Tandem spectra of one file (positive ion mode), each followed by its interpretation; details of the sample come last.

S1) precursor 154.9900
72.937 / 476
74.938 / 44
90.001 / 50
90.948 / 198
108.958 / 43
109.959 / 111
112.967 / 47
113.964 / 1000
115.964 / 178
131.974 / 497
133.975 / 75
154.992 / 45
Reads as inorganic or metal-containing ion. RT 4.9 min.

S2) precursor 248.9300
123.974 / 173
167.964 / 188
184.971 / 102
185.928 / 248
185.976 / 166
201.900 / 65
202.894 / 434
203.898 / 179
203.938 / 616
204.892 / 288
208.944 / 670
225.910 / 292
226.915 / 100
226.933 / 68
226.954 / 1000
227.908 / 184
Reads as inorganic or metal-containing ion. RT 4.9 min.

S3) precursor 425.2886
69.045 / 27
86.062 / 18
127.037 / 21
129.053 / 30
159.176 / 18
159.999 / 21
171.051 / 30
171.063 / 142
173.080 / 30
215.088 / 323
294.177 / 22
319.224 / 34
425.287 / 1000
Likely formula C22H42O6 ([M+Na]+, ion C22H42NaO6+). RT 4.8 min.
Fragment ions: 425.287: precursor; 319.224: C18H32NaO3+ loss of C4H10O3; 215.088: C8H16NaO5+; 173.080: C8H13O4+; 171.063: C6H12NaO4+; 129.053: C4H10NaO3+; 127.037: C4H8NaO3+

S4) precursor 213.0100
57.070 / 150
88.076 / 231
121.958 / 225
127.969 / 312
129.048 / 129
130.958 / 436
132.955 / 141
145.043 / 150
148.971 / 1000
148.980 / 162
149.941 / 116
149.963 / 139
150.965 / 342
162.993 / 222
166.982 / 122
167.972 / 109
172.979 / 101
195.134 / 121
Reads as inorganic or metal-containing ion. RT 4.9 min.

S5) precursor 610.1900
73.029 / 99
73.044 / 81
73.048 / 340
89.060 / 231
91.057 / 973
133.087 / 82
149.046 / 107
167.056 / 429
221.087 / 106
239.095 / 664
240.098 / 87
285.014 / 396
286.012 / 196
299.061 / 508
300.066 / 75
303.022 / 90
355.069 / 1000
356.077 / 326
Reads as siloxane background ion. RT 4.9 min.

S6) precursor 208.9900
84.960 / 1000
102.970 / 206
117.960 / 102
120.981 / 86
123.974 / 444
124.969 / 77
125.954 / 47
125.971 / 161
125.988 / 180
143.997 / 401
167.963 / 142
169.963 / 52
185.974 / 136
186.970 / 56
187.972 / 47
Reads as inorganic or metal-containing ion. RT 4.9 min.

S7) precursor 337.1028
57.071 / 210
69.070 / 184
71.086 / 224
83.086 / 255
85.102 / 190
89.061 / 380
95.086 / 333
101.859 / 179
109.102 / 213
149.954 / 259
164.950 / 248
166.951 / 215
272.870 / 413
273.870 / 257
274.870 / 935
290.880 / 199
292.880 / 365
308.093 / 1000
Unknown. RT 4.9 min.

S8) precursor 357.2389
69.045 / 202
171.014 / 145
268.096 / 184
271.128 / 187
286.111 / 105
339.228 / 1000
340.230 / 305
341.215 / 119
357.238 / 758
Losses from the precursor: H2O to 339.228. RT 4.9 min.

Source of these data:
MS platform: Q Exactive
Preparation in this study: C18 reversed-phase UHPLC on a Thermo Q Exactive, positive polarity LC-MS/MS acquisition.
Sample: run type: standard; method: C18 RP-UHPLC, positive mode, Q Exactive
Project: ONR HumanStudy
Keywords: Sleep
